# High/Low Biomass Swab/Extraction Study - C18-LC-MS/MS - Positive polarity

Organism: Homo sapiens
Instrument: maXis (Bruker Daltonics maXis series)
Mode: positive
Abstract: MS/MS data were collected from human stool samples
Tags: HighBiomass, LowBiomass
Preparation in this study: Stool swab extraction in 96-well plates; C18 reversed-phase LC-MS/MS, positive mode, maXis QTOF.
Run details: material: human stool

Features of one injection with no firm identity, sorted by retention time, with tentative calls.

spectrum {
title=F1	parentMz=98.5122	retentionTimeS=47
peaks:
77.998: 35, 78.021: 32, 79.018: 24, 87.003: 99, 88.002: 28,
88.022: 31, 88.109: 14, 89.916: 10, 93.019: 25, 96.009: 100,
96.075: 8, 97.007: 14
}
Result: No confident formula. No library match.

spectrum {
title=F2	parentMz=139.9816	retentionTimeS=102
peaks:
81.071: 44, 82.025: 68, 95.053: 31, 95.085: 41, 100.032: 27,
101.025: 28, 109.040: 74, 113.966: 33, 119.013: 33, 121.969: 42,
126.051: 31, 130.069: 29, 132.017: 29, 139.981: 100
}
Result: No confident formula. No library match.

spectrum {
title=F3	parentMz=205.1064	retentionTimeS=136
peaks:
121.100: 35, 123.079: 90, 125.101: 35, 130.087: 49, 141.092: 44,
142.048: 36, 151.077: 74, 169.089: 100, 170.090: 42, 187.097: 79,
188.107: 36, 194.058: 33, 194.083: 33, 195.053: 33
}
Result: Ion formula C9H17O5+; adduct and structure open. This scan alone may not settle the call. Some main peaks are unassigned, so the spectrum may be mixed.

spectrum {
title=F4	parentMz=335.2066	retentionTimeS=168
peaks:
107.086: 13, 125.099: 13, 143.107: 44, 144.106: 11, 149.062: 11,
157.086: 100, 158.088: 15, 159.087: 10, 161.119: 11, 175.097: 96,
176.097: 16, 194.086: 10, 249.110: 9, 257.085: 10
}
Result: Fragments with one fitting formula: 107.086 C8H11+. No confident formula. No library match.

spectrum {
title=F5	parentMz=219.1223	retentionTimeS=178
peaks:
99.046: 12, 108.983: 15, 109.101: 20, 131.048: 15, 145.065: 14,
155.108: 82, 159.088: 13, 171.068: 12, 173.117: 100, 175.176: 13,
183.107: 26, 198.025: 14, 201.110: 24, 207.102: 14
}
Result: Best ion formula, uncertain: C10H19O5+. (p = 0.57).
Peak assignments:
  109.101 C8H13+
  131.048 C9H7O+ loss of CH12O4
  155.108 C9H15O2+ loss of CH2O2 + H2O
  173.117 C9H17O3+ loss of CH2O2

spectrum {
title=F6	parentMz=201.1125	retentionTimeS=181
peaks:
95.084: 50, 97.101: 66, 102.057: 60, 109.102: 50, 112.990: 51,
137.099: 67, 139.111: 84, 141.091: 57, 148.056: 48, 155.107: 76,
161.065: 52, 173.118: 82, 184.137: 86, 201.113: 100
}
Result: Best ion formula, uncertain: C10H17O4+. Some main peaks are unassigned, so the spectrum may be mixed.

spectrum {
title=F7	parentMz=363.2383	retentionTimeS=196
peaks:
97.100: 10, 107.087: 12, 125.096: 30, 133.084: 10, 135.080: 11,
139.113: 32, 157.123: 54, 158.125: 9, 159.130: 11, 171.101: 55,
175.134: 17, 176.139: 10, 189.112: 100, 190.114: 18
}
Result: Fragments with one fitting formula: 139.113 C9H15O+, 97.100 C7H13+. No confident formula. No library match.

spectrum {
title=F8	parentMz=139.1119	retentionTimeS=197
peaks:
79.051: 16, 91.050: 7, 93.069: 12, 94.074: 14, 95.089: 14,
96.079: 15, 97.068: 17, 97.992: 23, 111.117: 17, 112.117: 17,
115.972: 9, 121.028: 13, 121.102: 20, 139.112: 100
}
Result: C9H15O+; most likely C9H14O as [M+H]+. No structure assigned.

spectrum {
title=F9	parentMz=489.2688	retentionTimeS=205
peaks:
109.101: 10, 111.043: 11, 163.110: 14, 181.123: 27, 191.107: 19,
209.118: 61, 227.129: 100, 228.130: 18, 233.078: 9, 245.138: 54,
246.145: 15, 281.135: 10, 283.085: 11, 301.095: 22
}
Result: Best ion formula, uncertain: C24H41O10+. (p = 0.65).
Peak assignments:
  109.101 C8H13+
  111.043 C6H7O2+
  163.110 C11H15O+
  181.123 C11H17O2+
  191.107 C12H15O2+
  209.118 C12H17O3+
  227.129 C12H19O4+
  245.138 C12H21O5+
  301.095 C13H17O8+

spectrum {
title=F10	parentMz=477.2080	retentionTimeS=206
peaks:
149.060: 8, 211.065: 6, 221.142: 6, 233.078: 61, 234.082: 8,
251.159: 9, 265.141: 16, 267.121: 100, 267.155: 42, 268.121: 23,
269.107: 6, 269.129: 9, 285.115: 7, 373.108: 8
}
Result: Best ion formula, uncertain: C25H33O9+. This scan alone may not settle the call. Some main peaks are unassigned, so the spectrum may be mixed.

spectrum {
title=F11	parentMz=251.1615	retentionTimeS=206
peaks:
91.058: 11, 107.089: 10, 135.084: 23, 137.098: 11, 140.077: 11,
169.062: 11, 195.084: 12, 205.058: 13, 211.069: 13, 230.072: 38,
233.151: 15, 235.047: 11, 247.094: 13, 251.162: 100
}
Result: Precursor loses H2O to 233.151. No confident formula. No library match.

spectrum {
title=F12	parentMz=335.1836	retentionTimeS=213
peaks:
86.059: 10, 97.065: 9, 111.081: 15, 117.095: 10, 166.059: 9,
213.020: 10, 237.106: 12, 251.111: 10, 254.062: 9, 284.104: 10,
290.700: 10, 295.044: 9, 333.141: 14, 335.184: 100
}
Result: Best ion formula, uncertain: C19H27O5+. This ion alone may not settle the call.

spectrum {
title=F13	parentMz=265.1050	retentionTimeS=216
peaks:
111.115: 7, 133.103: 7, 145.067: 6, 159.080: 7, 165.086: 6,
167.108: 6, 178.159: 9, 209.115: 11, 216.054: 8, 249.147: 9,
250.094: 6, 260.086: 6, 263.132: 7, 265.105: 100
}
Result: Best ion formula, uncertain: C14H17O5+. This scan alone may not settle the call.

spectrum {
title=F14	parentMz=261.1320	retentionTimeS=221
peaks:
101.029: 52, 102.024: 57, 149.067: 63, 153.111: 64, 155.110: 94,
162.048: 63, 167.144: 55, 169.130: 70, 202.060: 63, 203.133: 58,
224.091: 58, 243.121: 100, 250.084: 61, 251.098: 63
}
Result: Best ion formula, uncertain: C12H21O6+. This ion alone may not settle the call. Some main peaks are unassigned, so the spectrum may be mixed.

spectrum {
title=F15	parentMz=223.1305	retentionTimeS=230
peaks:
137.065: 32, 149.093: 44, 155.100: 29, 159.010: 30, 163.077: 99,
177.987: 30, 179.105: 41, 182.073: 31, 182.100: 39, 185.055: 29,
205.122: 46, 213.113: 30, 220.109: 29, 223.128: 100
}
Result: No confident formula. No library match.

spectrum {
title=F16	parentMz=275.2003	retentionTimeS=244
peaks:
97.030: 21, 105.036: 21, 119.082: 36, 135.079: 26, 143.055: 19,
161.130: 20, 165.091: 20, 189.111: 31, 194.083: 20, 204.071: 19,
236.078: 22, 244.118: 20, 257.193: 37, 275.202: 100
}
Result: Best ion formula, uncertain: C18H27O2+. This ion alone may not settle the call. Some main peaks are unassigned, so the spectrum may be mixed.

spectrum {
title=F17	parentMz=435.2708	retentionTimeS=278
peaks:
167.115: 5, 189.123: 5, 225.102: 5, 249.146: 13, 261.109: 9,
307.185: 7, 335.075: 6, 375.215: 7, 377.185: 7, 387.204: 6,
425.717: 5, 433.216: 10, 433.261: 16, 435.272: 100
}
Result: No confident formula. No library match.

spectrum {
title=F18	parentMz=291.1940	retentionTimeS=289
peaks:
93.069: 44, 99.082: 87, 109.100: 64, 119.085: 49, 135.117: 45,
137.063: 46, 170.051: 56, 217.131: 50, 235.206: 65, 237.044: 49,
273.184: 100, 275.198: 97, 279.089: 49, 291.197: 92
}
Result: Best ion formula, uncertain: C18H27O3+. This scan alone may not settle the call.

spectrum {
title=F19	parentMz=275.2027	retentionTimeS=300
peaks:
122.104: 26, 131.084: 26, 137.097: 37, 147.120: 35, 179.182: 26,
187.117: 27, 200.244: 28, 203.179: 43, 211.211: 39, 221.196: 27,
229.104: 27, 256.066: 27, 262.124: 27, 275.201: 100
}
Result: Best ion formula, uncertain: C18H27O2+. This scan alone may not settle the call. Some main peaks are unassigned, so the spectrum may be mixed.

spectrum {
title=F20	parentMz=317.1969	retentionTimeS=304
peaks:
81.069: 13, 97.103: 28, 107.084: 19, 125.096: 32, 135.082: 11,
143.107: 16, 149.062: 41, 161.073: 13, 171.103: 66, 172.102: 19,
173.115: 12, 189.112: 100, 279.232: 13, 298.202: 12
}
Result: Best ion formula, uncertain: C16H29O6+. (p = 0.54).
Structure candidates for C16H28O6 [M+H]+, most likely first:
  9-(hexanoyloxymethoxy)-9-oxononanoic acid, CCCCCC(=O)OCOC(=O)CCCCCCCC(=O)O, p=5%
  3-[2-(6-methoxyhexanoyloxy)ethyl]-6-oxoheptanoic acid, COCCCCCC(=O)OCCC(CCC(C)=O)CC(=O)O, p=4%
  CC(=O)OCC(C)(C)COC(=O)CCCCCCCC(=O)O (in silico), p=3%
  something else, p=88%
Peak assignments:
  81.069 C6H9+
  97.103 C7H13+
  107.084 C8H11+
  125.096 C8H13O+
  135.082 C9H11O+
  143.107 C8H15O2+
  171.103 C9H15O3+
  189.112 C9H17O4+

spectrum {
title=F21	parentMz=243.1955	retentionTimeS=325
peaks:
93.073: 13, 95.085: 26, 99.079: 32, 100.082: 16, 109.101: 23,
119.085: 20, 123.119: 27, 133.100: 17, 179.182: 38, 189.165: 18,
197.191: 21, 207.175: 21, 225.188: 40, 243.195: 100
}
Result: Ion formula C14H27O3+; adduct and structure open.

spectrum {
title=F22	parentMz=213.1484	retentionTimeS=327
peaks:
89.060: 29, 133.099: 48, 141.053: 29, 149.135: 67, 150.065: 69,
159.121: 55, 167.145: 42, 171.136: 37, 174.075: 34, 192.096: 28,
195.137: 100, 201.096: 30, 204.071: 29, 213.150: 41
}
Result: Best ion formula, uncertain: C12H21O3+. Some main peaks are unassigned, so the spectrum may be mixed.

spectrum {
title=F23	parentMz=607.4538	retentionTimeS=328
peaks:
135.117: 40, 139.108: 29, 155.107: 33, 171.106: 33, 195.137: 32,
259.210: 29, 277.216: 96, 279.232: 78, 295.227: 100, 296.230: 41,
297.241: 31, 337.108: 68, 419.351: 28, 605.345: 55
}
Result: Fragments with one fitting formula: 135.117 C10H15+. No confident formula. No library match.

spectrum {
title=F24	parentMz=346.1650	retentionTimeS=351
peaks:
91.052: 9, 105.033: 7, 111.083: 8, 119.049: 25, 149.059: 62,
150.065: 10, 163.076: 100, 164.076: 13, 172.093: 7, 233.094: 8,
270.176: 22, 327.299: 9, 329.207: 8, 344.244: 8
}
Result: Best ion formula, uncertain: C19H24NO5+. (p = 0.81).
Peak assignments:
  105.033 C7H5O+
  119.049 C8H7O+
  149.059 C9H9O2+
  163.076 C10H11O2+

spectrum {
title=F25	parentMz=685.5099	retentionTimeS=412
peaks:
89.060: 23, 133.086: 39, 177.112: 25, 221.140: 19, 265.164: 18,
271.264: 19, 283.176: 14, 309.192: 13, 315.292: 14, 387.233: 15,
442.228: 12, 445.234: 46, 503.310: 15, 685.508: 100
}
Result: Best ion formula, uncertain: C35H73O12+. (p = 0.57).
Structure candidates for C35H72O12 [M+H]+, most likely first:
  CCCCCCCCCCCCCOCCOCCOCCOCCOCCOCCOCCOCCOCCOCCOCCO, p=9%
  CC(C)CCCCCCCCCCOCCOCCOCCOCCOCCOCCOCCOCCOCCOCCOCCO, p=5%
  something else, p=86%
Peak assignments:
  89.060 C4H9O2+
  133.086 C6H13O3+
  177.112 C8H17O4+
  221.140 C10H21O5+
  265.164 C12H25O6+
  271.264 C17H35O2+
  283.176 C12H27O7+
  309.192 C14H29O7+
  315.292 C19H39O3+
  503.310 C22H47O12+
  685.508 C35H73O12+ precursor

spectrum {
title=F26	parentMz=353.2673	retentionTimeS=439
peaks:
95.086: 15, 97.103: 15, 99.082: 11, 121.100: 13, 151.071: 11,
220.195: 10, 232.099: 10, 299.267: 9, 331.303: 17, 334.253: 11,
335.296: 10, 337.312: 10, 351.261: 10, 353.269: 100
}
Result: Ion formula C19H38NaO4+; adduct and structure open. This ion alone may not settle the call.

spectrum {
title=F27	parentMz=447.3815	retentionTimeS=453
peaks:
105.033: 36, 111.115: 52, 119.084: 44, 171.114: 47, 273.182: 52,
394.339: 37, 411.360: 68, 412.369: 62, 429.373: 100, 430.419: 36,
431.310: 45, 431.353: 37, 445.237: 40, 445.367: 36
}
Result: Best ion formula, uncertain: C29H51O3+. This scan alone may not settle the call. Some main peaks are unassigned, so the spectrum may be mixed.

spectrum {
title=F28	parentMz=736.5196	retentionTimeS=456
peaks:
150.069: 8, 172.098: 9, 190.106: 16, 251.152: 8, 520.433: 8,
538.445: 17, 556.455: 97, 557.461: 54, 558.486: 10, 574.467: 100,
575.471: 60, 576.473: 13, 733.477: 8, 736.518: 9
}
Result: Precursor loses C6H10O5 to 574.467, C6H12O6 to 556.455. No confident formula. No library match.

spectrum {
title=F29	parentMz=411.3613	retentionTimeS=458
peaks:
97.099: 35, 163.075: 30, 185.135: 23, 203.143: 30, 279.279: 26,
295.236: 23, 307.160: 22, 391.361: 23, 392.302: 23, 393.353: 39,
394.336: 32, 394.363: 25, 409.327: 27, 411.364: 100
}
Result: Best ion formula, uncertain: C29H47O+. This ion alone may not settle the call. Some main peaks are unassigned, so the spectrum may be mixed.
